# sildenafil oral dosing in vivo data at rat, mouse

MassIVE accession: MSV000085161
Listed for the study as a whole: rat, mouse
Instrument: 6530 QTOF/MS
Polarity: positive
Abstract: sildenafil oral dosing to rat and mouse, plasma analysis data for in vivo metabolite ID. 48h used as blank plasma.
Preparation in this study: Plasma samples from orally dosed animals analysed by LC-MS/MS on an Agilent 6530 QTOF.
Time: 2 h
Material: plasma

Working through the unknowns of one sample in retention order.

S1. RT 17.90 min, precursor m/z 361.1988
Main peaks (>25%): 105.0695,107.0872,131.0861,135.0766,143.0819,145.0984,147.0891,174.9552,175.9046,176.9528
Ion formula probably C19H30NaO5+. Much of the strong signal is not assigned to this ion.

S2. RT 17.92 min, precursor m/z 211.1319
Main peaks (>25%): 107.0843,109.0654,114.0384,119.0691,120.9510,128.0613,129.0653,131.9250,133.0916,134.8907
Low-mass fragments fit 109.0654 C7H9O+.

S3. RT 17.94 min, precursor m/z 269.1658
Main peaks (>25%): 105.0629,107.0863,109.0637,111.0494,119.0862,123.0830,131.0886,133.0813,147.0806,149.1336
Ion formula probably C17H21N2O+. Much of the strong signal is not assigned to this ion.
